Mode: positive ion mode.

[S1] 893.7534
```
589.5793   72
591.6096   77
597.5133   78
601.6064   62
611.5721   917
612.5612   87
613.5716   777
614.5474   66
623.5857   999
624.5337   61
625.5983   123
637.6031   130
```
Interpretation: Ion formula C56H102NaO6+; adduct and structure open. This scan alone may not settle the call. Retention 28.1 min.

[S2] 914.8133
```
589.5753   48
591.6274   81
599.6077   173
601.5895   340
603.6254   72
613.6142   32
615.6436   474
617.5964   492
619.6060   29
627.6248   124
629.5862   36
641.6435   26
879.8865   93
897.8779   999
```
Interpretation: Tentative composition C58H108NO6+. Retention 28.1 min.

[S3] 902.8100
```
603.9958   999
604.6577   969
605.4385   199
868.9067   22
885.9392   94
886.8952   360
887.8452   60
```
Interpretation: Ion formula C57H108NO6+; adduct and structure open. This scan alone may not settle the call. Much of the strong signal is not assigned to this ion. Retention 28.1 min.

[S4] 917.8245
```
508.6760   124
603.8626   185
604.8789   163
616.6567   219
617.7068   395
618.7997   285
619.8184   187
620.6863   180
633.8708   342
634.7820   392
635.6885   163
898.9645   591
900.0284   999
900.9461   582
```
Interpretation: Tentative composition C57H109N2O6+. This ion alone may not settle the call. Retention 28.2 min.

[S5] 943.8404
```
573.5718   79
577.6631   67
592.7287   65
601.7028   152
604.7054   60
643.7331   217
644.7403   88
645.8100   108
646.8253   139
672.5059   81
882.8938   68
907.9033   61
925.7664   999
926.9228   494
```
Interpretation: Tentative composition C59H111N2O6+. This ion alone may not settle the call. Retention 28.3 min.

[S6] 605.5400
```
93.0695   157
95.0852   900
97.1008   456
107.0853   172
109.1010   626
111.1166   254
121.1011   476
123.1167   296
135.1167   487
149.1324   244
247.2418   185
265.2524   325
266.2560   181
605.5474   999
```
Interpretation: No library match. Tentative formulas, best first: C39H74O2P+ (78% of fragment height). Fragments with one fitting formula: 149.1324 C11H17+, 135.1167 C10H15+, 123.1167 C9H15+, 121.1011 C9H13+, 111.1166 C8H15+, 109.1010 C8H13+, 107.0853 C8H11+, 97.1008 C7H13+, 95.0852 C7H11+, 93.0695 C7H9+. Retention 28.3 min.

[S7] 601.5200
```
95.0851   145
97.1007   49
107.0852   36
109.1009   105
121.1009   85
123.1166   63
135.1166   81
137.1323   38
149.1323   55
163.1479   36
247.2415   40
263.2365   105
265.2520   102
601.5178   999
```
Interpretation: Likely formula C39H70O5 ([M+H-H2O]+, ion C39H69O4+). Retention 28.3 min.
Annotated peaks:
601.5178 precursor
265.2520 C18H33O+
263.2365 C18H31O+
247.2415 C18H31+
163.1479 C12H19+
149.1323 C11H17+
137.1323 C10H17+
135.1166 C10H15+
123.1166 C9H15+
121.1009 C9H13+
109.1009 C8H13+
107.0852 C8H11+
97.1007 C7H13+
95.0851 C7H11+

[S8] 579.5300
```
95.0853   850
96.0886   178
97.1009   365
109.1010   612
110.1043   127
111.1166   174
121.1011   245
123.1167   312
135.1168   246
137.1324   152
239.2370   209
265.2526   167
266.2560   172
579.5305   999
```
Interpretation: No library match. Formula: undetermined. Fragments with one fitting formula: 137.1324 C10H17+, 135.1168 C10H15+, 123.1167 C9H15+, 121.1011 C9H13+, 111.1166 C8H15+, 109.1010 C8H13+, 97.1009 C7H13+, 95.0853 C7H11+. Retention 28.3 min.

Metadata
Sample origin: Homo sapiens
MS platform: LTQ Velos ETD
Clinical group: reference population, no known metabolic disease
Material: blood plasma
Method: LC-MS/MS lipidomics positive mode
Project: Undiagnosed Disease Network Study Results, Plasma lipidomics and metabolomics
